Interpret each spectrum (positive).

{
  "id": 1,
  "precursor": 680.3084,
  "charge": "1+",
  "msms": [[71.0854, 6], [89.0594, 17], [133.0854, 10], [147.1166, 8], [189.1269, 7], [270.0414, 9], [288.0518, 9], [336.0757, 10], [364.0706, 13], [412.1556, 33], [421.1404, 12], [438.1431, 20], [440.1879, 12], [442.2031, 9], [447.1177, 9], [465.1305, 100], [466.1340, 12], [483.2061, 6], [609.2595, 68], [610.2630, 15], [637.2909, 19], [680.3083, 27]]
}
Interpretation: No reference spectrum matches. No formula scored well. Low-mass fragments fit 147.1166 C11H15+, 133.0854 C6H13O3+, 89.0594 C4H9O2+, 71.0854 C5H11+. Often a marker: 89.0594 (polyethylene glycol unit); isomers are possible. Observed at 429 s.

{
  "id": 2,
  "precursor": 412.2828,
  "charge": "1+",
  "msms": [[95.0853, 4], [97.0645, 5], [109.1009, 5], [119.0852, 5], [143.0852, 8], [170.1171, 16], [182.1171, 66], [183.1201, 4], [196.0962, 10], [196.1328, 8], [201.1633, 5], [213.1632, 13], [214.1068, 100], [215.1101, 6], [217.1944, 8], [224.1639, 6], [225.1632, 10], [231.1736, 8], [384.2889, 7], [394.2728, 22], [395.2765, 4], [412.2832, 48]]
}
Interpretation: The ion is C26H38NO3+. Likely class: Prenol lipids. Estimated probability 0.99. Observed at 429 s.

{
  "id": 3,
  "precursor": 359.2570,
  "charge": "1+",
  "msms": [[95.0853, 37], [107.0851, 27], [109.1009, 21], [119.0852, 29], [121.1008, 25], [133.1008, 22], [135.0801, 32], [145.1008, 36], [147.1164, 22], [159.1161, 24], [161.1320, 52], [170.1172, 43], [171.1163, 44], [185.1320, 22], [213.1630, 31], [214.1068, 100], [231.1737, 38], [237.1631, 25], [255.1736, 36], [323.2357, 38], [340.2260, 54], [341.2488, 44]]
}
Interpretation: Assigned ions: 323.2357 C23H31O+, 171.1163 C13H15+, 161.1320 C12H17+. Ion C23H35O3+, likely [M+H]+ of C23H34O3; structure open. Estimated probability 0.84. Observed at 431 s.
Ranked candidates for C23H34O3 [M+H]+: CC=C(C)C1C(C=CC=C(C)C(C)=O)C2CCC(C)(O)CC2C2OC21C: 39%; CCC1=CC2C3C(C)(C)C3(C)C(C)C(C)C2(O)C2C=C(C)C(=O)C2(O)C1: 12%; C=CC1CCC2C3=CCCC(O)(CC4C5COC5CCC4C2O1)C3(C)C: 4%; CC=C(C)C1C(C=CC=C(C)C(C)O)C2CC3OC3(C)CC2C2OC21C (in silico): 4%; other: 41%

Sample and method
Species: Alternaria
Mass spectrometer: Q Exactive
Preparation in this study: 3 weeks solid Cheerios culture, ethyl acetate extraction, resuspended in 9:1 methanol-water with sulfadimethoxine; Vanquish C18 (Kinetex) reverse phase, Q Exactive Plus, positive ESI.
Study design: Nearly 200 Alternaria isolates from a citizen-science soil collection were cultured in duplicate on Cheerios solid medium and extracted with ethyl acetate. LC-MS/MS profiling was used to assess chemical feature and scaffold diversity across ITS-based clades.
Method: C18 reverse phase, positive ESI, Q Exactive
Time: 3 weeks
Extract: ethyl acetate
Material: fungal culture extract
Project: Chemical and Genetic Fungal Diversity
